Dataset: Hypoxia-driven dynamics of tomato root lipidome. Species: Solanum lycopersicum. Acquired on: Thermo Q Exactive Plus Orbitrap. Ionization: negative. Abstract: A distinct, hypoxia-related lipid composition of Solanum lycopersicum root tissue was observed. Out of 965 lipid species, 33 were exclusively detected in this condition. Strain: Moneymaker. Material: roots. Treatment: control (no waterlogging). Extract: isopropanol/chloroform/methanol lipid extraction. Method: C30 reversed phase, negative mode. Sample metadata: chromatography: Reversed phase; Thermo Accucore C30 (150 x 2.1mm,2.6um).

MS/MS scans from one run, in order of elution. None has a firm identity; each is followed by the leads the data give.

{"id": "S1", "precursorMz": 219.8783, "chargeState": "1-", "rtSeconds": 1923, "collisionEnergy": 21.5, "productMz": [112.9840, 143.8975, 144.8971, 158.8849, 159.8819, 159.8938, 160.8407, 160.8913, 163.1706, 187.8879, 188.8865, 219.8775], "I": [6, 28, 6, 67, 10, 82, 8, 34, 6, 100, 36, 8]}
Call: Reads as inorganic or metal-containing ion.

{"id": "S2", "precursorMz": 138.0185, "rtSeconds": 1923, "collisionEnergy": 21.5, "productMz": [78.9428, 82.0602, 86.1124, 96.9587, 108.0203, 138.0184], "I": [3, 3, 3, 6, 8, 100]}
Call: Reads as inorganic or metal-containing ion. This scan alone may not settle the call.

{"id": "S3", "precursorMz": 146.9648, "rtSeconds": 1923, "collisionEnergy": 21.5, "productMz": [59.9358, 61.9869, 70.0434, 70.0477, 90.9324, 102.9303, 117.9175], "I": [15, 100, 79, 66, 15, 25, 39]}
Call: Reads as inorganic or metal-containing ion.

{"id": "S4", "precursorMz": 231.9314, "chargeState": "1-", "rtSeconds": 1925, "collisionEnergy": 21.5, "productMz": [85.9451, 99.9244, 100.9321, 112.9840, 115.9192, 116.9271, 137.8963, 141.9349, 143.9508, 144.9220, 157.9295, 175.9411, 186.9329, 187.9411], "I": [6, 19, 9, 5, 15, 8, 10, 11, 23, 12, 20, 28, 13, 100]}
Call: Reads as inorganic or metal-containing ion.

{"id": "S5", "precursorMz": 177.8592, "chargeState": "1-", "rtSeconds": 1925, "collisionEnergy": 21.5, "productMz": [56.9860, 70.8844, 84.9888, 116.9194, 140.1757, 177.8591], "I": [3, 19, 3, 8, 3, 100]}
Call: Reads as inorganic or metal-containing ion.

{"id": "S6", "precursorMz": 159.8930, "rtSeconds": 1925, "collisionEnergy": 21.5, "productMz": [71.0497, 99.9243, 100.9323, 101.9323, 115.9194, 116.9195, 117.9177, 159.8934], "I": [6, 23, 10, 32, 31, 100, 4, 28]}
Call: Reads as inorganic or metal-containing ion. The spectrum may be mixed.

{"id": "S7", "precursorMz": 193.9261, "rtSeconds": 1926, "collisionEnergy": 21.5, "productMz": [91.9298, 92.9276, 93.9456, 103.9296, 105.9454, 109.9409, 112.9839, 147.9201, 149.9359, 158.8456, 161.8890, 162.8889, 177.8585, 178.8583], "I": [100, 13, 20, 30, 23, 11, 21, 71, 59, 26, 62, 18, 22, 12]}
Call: Reads as inorganic or metal-containing ion. The spectrum may be mixed.

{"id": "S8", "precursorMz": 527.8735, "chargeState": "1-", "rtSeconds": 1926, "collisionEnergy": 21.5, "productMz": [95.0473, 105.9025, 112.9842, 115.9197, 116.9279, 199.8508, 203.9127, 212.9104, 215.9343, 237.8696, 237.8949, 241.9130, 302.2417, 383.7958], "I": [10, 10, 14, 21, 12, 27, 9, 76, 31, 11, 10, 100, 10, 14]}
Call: Reads as inorganic or metal-containing ion.

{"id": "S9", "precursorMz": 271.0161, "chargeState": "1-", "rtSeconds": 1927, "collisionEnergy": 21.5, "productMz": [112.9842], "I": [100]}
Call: Reads as inorganic or metal-containing ion.

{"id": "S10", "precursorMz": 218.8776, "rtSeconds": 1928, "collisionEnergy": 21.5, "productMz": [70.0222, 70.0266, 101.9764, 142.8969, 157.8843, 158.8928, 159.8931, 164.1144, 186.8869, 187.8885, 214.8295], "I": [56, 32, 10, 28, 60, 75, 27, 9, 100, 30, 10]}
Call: Reads as inorganic or metal-containing ion.

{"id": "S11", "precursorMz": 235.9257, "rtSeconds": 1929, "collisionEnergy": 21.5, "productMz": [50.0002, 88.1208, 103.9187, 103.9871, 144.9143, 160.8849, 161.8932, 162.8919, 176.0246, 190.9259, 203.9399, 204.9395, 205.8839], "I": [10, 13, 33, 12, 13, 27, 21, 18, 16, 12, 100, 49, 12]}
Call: Reads as inorganic or metal-containing ion.

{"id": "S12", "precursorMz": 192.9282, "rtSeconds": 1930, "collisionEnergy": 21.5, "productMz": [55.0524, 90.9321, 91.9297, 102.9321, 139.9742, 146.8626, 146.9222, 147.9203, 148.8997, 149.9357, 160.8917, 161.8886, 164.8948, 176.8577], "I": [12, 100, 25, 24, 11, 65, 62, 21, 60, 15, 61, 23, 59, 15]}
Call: Reads as inorganic or metal-containing ion. The spectrum may be mixed.

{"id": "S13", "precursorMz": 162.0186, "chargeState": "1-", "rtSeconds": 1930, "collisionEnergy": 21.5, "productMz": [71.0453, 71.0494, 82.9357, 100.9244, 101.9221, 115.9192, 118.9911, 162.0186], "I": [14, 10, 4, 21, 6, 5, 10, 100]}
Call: Reads as inorganic or metal-containing ion.

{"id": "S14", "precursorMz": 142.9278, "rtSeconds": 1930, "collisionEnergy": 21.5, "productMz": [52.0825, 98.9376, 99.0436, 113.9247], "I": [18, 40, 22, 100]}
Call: Reads as inorganic or metal-containing ion.

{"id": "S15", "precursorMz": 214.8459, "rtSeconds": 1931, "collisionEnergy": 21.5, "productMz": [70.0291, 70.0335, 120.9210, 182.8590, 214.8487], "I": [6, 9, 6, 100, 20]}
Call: Reads as inorganic or metal-containing ion. The spectrum may be mixed.

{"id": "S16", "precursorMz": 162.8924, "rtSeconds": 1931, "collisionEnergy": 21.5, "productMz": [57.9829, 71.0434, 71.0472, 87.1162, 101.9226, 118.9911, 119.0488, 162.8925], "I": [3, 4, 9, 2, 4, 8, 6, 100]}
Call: Reads as inorganic or metal-containing ion. This scan alone may not settle the call.

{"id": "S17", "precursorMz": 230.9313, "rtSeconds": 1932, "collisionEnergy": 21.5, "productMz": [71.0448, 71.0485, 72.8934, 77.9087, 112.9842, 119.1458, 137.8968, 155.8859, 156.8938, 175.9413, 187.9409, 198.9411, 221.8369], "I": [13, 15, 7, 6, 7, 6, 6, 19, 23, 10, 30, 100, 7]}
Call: Reads as inorganic or metal-containing ion.

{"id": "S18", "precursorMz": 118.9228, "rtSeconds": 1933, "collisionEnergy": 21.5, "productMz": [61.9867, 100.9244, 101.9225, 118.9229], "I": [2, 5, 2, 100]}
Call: Reads as inorganic or metal-containing ion. This scan alone may not settle the call.

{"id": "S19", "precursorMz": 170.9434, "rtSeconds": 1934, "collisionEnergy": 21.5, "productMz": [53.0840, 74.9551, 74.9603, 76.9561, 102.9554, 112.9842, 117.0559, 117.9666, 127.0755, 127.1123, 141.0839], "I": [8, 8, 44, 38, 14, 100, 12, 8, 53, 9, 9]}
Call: Reads as inorganic or metal-containing ion. The spectrum may be mixed.

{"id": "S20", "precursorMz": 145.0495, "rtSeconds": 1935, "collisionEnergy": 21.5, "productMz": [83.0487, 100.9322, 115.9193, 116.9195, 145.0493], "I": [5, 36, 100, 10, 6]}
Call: Reads as inorganic or metal-containing ion. The spectrum may be mixed.

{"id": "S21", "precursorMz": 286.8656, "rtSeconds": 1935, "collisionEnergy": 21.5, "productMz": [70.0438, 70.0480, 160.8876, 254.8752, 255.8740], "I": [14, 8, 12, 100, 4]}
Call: Reads as inorganic or metal-containing ion. This scan alone may not settle the call.

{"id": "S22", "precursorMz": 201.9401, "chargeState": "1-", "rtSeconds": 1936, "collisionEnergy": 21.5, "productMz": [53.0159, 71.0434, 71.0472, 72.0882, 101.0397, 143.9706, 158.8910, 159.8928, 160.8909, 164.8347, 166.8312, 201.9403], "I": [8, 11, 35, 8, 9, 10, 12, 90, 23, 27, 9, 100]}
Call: Reads as inorganic or metal-containing ion.

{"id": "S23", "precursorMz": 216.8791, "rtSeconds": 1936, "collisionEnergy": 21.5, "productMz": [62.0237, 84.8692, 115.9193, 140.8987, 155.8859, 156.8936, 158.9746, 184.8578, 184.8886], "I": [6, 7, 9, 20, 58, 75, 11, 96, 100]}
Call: Reads as inorganic or metal-containing ion.

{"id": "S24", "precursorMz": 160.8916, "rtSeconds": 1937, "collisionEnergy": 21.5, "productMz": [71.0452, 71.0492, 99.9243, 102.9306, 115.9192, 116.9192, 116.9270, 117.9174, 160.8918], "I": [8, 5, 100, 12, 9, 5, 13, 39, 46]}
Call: Reads as inorganic or metal-containing ion. The spectrum may be mixed.

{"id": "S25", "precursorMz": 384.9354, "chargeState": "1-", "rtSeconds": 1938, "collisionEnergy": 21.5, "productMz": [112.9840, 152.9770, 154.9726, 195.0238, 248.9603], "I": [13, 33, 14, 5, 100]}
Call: Reads as inorganic or metal-containing ion.

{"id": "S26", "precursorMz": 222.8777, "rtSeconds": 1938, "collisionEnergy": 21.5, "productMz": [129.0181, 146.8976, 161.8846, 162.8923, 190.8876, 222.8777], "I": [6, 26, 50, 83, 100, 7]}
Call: Reads as inorganic or metal-containing ion.

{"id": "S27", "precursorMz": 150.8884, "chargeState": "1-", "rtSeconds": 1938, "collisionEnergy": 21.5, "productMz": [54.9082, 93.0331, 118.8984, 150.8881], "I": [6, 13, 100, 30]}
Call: Reads as inorganic or metal-containing ion. This scan alone may not settle the call.

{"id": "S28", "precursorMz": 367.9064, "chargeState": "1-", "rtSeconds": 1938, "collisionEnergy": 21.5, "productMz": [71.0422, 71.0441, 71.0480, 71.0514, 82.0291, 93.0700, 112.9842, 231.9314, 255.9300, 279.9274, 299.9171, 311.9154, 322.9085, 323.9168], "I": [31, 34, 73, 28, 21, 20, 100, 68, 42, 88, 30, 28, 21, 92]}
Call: Reads as inorganic or metal-containing ion.

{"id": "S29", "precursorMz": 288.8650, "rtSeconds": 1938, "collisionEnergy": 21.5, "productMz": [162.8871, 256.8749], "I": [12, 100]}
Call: Reads as inorganic or metal-containing ion. This scan alone may not settle the call.
